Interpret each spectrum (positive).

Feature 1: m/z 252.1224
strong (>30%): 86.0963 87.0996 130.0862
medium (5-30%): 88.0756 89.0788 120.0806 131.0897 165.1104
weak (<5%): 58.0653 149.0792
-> Best ion formula, uncertain: C13H18NO4+. Retention time: 613 s.
Assigned peaks: m/z 58.0653 C3H8N+ | m/z 86.0963 C5H12N+ | m/z 88.0756 C4H10NO+ | m/z 120.0806 C8H10N+ | m/z 130.0862 C6H12NO2+

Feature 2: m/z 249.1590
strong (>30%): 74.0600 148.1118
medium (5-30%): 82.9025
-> C14H21N2O2+; most likely C14H20N2O2 as [M+H]+. No structure assigned. Retention time: 579 s.
Assigned peaks: m/z 74.0600 C3H8NO+ | m/z 148.1118 C10H14N+
Chance of each structure for C14H20N2O2 [M+H]+: pindolol, CC(C)NCC(O)COc1cccc2[nH]ccc12 (30%) | not listed (70%)

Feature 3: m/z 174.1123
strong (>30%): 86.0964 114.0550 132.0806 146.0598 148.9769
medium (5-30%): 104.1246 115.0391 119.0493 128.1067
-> [M+H]+ of C8H15NO3; a weak lead is N-Acetyl-allo-isoleucine, CCC(C)C(NC(C)=O)C(=O)O or something close to it. Retention time: 598 s.

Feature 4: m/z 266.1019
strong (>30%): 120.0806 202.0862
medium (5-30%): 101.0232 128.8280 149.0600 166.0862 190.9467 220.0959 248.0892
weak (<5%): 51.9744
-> Likely N-succinyl-phenylalanine, O=C(O)CCC(=O)NC(Cc1ccccc1)C(=O)O (C13H15NO5, [M+H]+). Likely class: Carboxylic acids and derivatives. Retention time: 616 s.
Assigned peaks: m/z 101.0232 C4H5O3+ (*C(=O)CCC(=O)O) | m/z 120.0806 C8H10N+ phenylalanine immonium | m/z 149.0600 C9H9O2+ (*C(Cc1ccccc1)C(=O)O) | m/z 166.0862 C9H12NO2+ (*NC(Cc1ccccc1)C(=O)O) | m/z 202.0862 C12H12NO2+ (CH2O2 + H2O lost) | m/z 220.0959 C12H14NO3+ (CH2O2 lost)
Chance of each structure for C13H15NO5 [M+H]+: N-succinyl-phenylalanine, O=C(O)CCC(=O)NC(Cc1ccccc1)C(=O)O (74%) | not listed (26%)

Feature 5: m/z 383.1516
strong (>30%): 267.1738 285.1844 383.1519
medium (5-30%): 197.1319 211.1475 212.1554 213.1637 239.1789 249.1644
weak (<5%): 173.1327
-> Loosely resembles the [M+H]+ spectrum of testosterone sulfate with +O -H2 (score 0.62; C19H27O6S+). Retention time: 578 s.

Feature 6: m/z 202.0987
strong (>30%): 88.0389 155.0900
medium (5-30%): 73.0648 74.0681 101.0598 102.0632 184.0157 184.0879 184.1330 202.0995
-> Precursor loses H2O to 184.0879. Small ions: 73.0648 C4H9O+. Retention time: 588 s.

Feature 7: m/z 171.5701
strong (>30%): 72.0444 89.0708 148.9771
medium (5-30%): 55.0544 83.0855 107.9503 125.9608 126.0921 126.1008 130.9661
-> Not annotated. Retention time: 610 s.

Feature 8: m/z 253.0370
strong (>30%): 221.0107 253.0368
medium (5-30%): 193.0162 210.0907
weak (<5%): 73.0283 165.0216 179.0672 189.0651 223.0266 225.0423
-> C11H10ClN2O3+; most likely C11H9ClN2O3 as [M+H]+. No structure assigned. Retention time: 587 s.
Assigned peaks: m/z 73.0283 C3H5O2+ | m/z 165.0216 C8H6ClN2+ (C3H4O3 lost) | m/z 189.0651 C10H9N2O2+ (CHClO lost) | m/z 193.0162 C9H6ClN2O+ (C2H4O2 lost) | m/z 221.0107 C10H6ClN2O2+ (CH4O lost) | m/z 223.0266 C10H8ClN2O2+ (CH2O lost) | m/z 225.0423 C10H10ClN2O2+ (CO lost) | m/z 253.0368 C11H10ClN2O3+ precursor

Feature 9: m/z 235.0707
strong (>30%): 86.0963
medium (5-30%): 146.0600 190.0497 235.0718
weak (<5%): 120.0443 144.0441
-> Ion formula C11H11N2O4+; adduct and structure open. A better scan would help confirm this. Much of the strong signal is not assigned to this ion. Retention time: 580 s.

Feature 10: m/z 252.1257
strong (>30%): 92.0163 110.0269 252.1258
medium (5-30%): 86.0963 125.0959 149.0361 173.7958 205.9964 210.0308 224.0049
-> Small ions: 86.0963 C5H12N+. Ranked ion formulas (unconfirmed): C10H22NO4S+, score 0.48. Retention time: 585 s.

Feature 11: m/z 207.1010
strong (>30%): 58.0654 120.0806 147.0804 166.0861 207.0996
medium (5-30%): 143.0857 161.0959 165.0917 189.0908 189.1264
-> Precursor loses H2O to 189.0908, CH2O2 to 161.0959, C2H4O2 to 147.0804, CH2O2 + H2O to 143.0857. Small ions: 143.0857 C11H11+, 58.0654 C3H8N+. Retention time: 611 s.

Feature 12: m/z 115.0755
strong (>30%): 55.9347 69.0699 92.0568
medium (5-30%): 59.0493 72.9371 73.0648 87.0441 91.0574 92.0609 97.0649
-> C6H11O2+; most likely C6H10O2 as [M+H]+. No structure assigned. Retention time: 588 s.

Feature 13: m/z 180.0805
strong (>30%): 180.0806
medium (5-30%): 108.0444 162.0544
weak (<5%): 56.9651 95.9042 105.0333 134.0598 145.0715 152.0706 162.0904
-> No annotation. Retention time: 578 s.

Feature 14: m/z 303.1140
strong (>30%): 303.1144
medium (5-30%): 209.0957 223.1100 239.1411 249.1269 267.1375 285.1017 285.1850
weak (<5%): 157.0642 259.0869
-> Best ion formula, uncertain: C18H20ClO2+. Retention time: 600 s.
Assigned peaks: m/z 157.0642 C11H9O+ | m/z 209.0957 C15H13O+ (C3H7ClO lost) | m/z 249.1269 C18H17O+ (H3ClO lost) | m/z 267.1375 C18H19O2+ (HCl lost) | m/z 303.1144 C18H20ClO2+ precursor

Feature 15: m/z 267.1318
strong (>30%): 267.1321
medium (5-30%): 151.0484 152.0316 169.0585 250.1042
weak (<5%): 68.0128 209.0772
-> [M+Na]+ of C11H20N2O4; probably hexanoylglutamine, CCCCCC(=O)NC(CCC(N)=O)C(=O)O or a near isomer. Likely class: Carboxylic acids and derivatives. Retention time: 586 s.
Assigned peaks: m/z 68.0128 C3H2NO+ | m/z 151.0484 C5H8N2NaO2+ | m/z 152.0316 C5H7NNaO3+ | m/z 169.0585 C5H10N2NaO3+ (C6H10O lost) | m/z 209.0772 C9H14NaO4+ (C2H6N2 lost) | m/z 250.1042 C11H17NNaO4+ (NH3 lost) | m/z 267.1321 C11H20N2NaO4+ precursor
Chance of each structure for C11H20N2O4 [M+Na]+: hexanoylglutamine, CCCCCC(=O)NC(CCC(N)=O)C(=O)O (35%) | isocaproylglutamine, CC(C)CCC(=O)NC(CCC(N)=O)C(=O)O (7%) | not listed (58%)

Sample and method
Source: Homo sapiens
Run details: method: LC-MS/MS positive, data-dependent MS2 setting IE2; material: cord serum
Data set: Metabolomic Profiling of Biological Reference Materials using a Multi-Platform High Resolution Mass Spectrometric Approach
